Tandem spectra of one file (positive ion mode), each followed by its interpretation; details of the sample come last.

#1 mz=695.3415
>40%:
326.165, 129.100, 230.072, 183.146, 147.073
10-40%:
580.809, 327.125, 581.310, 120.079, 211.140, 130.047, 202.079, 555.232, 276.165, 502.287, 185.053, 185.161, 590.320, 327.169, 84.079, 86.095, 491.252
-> Small ions: 86.095 C5H12N+, 84.079 C5H10N+. Possible markers: 86.095 (leucine or isoleucine immonium), 84.079 (lysine or pipecolate immonium). Formula: undetermined. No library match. RT = 209 s

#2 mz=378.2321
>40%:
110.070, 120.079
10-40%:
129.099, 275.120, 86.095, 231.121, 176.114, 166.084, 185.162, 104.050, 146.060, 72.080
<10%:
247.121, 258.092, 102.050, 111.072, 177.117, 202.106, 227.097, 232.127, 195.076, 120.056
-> Small ions: 86.095 C5H12N+, 72.080 C4H10N+. Possible markers: 86.095 (leucine or isoleucine immonium). Formula: undetermined. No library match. RT = 210 s

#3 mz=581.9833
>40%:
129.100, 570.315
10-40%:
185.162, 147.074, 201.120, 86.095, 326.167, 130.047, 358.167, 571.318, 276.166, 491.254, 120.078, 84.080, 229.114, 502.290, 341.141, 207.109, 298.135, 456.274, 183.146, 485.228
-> Small ions: 86.095 C5H12N+, 84.080 C5H10N+. Possible markers: 86.095 (leucine or isoleucine immonium), 84.080 (lysine or pipecolate immonium). Formula: undetermined. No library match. RT = 210 s

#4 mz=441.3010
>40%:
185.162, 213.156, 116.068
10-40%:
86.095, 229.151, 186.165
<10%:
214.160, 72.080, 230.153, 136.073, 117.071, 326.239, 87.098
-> Tentative composition C22H41N4O5+. A better scan would help confirm this. Much of the strong signal is not assigned to this ion. RT = 212 s

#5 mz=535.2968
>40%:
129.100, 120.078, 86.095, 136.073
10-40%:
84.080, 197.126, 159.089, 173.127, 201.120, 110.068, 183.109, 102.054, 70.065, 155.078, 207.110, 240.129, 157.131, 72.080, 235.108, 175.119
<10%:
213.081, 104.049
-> Small ions: 102.054 C4H8NO2+, 86.095 C5H12N+, 84.080 C5H10N+, 72.080 C4H10N+, 70.065 C4H8N+. Possible markers: 86.095 (leucine or isoleucine immonium), 84.080 (lysine or pipecolate immonium), 70.065 (proline immonium). Formula: undetermined. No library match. RT = 213 s

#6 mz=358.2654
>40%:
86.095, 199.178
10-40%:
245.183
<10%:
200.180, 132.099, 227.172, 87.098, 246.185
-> Likely formula C18H35N3O4 ([M+H]+, ion C18H36N3O4+). RT = 214 s.
Peak assignments: 245.183 = C12H25N2O3+ | 199.178 = C11H23N2O+ | 86.095 = C5H12N+
Ranked candidates for C18H35N3O4 [M+H]+: 0.15 Leu-leu-leu, CC(C)CC(N)C(=O)NC(CC(C)C)C(=O)NC(CC(C)C)C(=O)O | 0.04 Ile-Ile-Ile, CCC(C)C(N)C(=O)NC(C(=O)NC(C(=O)O)C(C)CC)C(C)CC | 0.81 other

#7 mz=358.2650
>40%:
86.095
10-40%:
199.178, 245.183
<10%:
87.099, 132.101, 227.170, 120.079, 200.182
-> Likely formula C18H35N3O4 ([M+H]+, ion C18H36N3O4+). RT = 215 s.
Peak assignments: 245.183 = C12H25N2O3+ | 132.101 = C6H14NO2+ | 86.095 = C5H12N+
Ranked candidates for C18H35N3O4 [M+H]+: 0.15 Leu-leu-leu, CC(C)CC(N)C(=O)NC(CC(C)C)C(=O)NC(CC(C)C)C(=O)O | 0.04 Ile-Ile-Ile, CCC(C)C(N)C(=O)NC(C(=O)NC(C(=O)O)C(C)CC)C(C)CC | 0.81 other

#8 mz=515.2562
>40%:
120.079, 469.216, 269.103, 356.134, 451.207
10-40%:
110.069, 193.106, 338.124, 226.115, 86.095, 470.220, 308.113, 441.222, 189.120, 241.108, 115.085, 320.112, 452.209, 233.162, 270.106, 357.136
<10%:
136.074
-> Mass differences fit C2H6O to 469.216. Small ions: 115.085 C5H11N2O+, 86.095 C5H12N+. Possible markers: 86.095 (leucine or isoleucine immonium). Formula: undetermined. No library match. RT = 223 s

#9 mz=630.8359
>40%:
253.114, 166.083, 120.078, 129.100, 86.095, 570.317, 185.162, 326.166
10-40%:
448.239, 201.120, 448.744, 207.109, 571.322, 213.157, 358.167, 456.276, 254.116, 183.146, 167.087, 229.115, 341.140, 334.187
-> Small ions: 86.095 C5H12N+. Possible markers: 86.095 (leucine or isoleucine immonium). Formula: undetermined. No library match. RT = 232 s

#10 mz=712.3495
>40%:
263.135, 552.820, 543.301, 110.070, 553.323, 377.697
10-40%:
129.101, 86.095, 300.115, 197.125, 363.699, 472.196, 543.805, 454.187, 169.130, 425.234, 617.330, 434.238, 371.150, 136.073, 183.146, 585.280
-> Small ions: 86.095 C5H12N+. Possible markers: 86.095 (leucine or isoleucine immonium). Formula: undetermined. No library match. RT = 232 s

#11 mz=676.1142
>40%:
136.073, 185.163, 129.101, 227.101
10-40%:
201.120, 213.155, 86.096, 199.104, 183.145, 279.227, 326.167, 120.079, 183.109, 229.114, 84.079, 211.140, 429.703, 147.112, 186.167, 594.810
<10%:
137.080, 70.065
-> Small ions: 86.096 C5H12N+, 84.079 C5H10N+, 70.065 C4H8N+. Possible markers: 86.096 (leucine or isoleucine immonium). Formula: undetermined. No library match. RT = 237 s

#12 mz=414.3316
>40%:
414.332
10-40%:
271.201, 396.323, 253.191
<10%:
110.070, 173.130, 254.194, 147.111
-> Tentative composition C27H44NO2+. A better scan would help confirm this. RT = 239 s

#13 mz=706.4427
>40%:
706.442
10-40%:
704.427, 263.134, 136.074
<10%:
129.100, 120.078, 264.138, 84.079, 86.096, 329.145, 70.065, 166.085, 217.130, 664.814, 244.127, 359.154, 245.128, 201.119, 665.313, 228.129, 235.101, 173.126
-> Small ions: 86.096 C5H12N+, 84.079 C5H10N+, 70.065 C4H8N+. Formula: undetermined. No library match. RT = 247 s

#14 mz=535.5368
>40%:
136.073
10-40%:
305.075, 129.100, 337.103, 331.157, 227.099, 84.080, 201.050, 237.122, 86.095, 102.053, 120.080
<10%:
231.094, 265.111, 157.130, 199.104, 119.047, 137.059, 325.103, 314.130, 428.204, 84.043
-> Small ions: 86.095 C5H12N+, 84.080 C5H10N+. Possible markers: 84.080 (lysine or pipecolate immonium). Formula: undetermined. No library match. RT = 248 s

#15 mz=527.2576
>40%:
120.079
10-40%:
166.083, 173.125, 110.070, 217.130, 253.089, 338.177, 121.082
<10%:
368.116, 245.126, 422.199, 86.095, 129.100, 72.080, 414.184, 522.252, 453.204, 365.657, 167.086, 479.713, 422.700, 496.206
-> Small ions: 86.095 C5H12N+, 72.080 C4H10N+. Formula: undetermined. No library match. RT = 251 s

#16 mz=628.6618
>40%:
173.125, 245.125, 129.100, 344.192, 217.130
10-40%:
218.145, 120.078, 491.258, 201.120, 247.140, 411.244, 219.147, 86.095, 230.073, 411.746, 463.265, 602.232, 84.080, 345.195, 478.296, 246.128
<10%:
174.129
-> Small ions: 86.095 C5H12N+, 84.080 C5H10N+. Possible markers: 86.095 (leucine or isoleucine immonium). Formula: undetermined. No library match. RT = 253 s

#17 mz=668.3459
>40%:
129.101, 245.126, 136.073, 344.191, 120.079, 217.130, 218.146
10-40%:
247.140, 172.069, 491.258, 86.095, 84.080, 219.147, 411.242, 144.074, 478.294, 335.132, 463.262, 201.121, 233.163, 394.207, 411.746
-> Small ions: 172.069 C6H10N3O3+, 86.095 C5H12N+, 84.080 C5H10N+. Possible markers: 86.095 (leucine or isoleucine immonium), 84.080 (lysine or pipecolate immonium). Formula: undetermined. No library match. RT = 256 s

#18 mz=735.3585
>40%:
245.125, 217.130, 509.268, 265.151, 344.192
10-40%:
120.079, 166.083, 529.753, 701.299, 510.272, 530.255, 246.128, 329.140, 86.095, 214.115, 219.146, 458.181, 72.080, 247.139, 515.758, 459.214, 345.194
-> Small ions: 86.095 C5H12N+, 72.080 C4H10N+. Possible markers: 86.095 (leucine or isoleucine immonium). Formula: undetermined. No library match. RT = 261 s

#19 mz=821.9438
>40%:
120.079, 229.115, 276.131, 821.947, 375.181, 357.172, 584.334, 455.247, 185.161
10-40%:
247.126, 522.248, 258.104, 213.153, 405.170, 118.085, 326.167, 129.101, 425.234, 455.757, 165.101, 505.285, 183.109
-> Small ions: 118.085 C5H12NO2+. Formula: undetermined. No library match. RT = 269 s

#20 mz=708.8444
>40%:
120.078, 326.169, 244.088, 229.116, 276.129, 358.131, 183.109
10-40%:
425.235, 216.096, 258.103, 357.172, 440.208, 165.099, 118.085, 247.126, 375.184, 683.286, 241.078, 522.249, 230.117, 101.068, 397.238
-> Small ions: 118.085 C5H12NO2+. Formula: undetermined. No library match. RT = 279 s

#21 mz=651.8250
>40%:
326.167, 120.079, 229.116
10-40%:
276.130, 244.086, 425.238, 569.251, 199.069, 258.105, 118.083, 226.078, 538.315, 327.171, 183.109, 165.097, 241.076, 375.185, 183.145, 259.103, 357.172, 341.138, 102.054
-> Small ions: 102.054 C4H8NO2+. Formula: undetermined. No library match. RT = 280 s

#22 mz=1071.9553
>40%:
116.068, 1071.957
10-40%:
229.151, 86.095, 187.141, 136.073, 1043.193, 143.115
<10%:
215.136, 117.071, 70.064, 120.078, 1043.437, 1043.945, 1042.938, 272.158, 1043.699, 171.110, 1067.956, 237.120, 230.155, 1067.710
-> Small ions: 116.068 C5H10NO2+, 86.095 C5H12N+, 70.064 C4H8N+. Possible markers: 86.095 (leucine or isoleucine immonium). Formula: undetermined. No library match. RT = 285 s

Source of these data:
Source: Solanum tuberosum
Acquired on: maXis
Preparation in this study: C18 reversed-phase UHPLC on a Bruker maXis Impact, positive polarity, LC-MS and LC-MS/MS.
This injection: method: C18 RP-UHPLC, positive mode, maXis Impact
Data set: Food potato 2018
Keywords: Food, potato
